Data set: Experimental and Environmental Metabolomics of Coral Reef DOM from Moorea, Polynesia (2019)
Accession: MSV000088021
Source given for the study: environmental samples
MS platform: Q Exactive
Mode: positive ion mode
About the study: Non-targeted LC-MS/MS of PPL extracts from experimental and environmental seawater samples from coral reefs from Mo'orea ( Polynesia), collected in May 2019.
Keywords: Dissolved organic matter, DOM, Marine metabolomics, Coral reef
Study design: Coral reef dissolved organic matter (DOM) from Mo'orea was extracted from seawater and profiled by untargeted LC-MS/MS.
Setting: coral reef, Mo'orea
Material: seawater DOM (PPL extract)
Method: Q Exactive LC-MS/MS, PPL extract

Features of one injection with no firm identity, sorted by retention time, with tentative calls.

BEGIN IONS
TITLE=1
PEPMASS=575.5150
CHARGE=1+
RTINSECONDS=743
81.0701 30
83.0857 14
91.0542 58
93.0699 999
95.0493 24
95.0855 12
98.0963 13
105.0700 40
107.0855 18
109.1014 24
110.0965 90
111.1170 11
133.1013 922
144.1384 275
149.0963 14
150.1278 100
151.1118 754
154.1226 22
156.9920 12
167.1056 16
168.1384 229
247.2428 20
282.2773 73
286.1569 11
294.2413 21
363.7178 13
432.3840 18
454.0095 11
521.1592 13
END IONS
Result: Formula candidates: C36H67N2O3+ (92% of fragment height). The first would be C36H66N2O3 as [M+H]+. Assuming C36H67N2O3+: fragment formulas: 168.1384 C10H18NO+, 151.1118 C10H15O+, 150.1278 C10H16N+, 144.1384 C8H18NO+, 133.1013 C10H13+, 110.0965 C7H12N+, 105.0700 C8H9+, 93.0699 C7H9+, 91.0542 C7H7+.

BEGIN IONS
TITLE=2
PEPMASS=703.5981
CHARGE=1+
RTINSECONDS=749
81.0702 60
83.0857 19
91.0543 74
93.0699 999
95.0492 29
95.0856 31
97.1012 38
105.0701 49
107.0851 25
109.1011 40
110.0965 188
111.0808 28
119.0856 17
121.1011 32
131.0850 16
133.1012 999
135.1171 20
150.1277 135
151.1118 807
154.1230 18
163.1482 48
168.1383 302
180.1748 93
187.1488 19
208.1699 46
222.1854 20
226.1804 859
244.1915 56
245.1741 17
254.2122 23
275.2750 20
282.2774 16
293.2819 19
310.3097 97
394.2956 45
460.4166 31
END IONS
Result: Formula candidates: C43H79N2O5+ (100% of fragment height). Assuming C43H79N2O5+: fragments: 394.2956 C23H40NO4+, 310.3097 C20H40NO+, 244.1915 C13H26NO3+, 226.1804 C13H24NO2+, 208.1699 C13H22NO+, 180.1748 C12H22N+, 168.1383 C10H18NO+, 163.1482 C12H19+, 151.1118 C10H15O+, 150.1277 C10H16N+, 133.1012 C10H13+, 110.0965 C7H12N+, 105.0701 C8H9+, 93.0699 C7H9+, 91.0543 C7H7+, 81.0702 C6H9+.

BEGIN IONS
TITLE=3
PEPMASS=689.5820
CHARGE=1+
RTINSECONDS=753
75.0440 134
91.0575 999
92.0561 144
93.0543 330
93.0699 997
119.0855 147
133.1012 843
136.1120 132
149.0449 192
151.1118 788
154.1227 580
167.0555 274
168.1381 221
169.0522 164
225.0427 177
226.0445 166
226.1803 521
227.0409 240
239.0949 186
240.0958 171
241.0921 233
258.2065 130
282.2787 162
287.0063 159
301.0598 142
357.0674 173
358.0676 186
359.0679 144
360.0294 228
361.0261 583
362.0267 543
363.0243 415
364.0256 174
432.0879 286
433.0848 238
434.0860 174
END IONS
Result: Low-mass fragments fit 168.1381 C10H18NO+, 154.1227 C9H16NO+, 151.1118 C10H15O+, 149.0449 C5H9O5+, 136.1120 C9H14N+, 133.1012 C10H13+, 119.0855 C9H11+, 93.0699 C7H9+, 93.0543 C3H9O3+, 75.0440 C3H7O2+.

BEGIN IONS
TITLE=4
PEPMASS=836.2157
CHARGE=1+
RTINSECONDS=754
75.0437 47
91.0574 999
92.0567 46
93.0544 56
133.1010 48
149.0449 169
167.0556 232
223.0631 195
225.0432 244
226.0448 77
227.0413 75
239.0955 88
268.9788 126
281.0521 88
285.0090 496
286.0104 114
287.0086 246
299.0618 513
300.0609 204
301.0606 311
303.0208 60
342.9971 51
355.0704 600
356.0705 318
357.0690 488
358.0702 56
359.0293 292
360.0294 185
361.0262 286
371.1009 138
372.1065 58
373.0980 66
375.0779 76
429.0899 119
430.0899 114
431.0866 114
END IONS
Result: Reads as siloxane background ion.

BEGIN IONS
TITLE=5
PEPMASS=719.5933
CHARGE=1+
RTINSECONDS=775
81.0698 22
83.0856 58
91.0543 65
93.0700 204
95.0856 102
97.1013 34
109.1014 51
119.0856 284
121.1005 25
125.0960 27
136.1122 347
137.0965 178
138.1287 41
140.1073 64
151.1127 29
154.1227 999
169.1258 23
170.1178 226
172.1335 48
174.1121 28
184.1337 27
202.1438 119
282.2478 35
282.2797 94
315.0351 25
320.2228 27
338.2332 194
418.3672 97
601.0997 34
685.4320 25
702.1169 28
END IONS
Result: Ion formula probably C43H79N2O6+.
Peaks:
418.3672 C27H48NO2+
338.2332 C19H32NO4+
282.2797 C18H36NO+
202.1438 C10H20NO3+
172.1335 C9H18NO2+
170.1178 C9H16NO2+
154.1227 C9H16NO+
140.1073 C8H14NO+
138.1287 C9H16N+
137.0965 C9H13O+
136.1122 C9H14N+
119.0856 C9H11+
109.1014 C8H13+
95.0856 C7H11+
93.0700 C7H9+
91.0543 C7H7+
83.0856 C6H11+
Candidates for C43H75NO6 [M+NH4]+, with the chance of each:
CCC(C)(CC(=O)NCCCOC1CCC(C)C(=CC=C2CCCC3(C)C2CCC3C(C)CCCC(C)(C)O)C1)OCCC(C)(C)OCC=O (0.20)
none of these (0.80)

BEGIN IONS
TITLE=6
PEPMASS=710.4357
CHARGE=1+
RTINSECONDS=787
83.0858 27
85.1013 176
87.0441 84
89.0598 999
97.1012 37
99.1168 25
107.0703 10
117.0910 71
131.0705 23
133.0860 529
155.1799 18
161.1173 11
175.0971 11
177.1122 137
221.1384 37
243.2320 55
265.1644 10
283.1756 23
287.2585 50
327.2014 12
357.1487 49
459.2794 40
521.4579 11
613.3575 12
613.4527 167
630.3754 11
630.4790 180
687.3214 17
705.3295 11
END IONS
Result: Precursor loses SO3 to 630.4790. Low-mass fragments fit 133.0860 C6H13O3+, 117.0910 C6H13O2+, 89.0598 C4H9O2+, 87.0441 C4H7O2+, 85.1013 C6H13+.

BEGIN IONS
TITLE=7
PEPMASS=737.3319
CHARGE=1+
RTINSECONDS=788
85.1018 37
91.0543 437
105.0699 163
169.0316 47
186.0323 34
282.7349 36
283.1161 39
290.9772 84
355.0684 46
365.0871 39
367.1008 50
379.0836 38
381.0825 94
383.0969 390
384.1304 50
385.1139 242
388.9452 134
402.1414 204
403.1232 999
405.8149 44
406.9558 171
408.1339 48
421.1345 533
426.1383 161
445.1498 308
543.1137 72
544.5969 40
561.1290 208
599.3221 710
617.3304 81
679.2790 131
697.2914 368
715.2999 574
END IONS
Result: Low-mass fragments fit 105.0699 C8H9+, 91.0543 C7H7+.
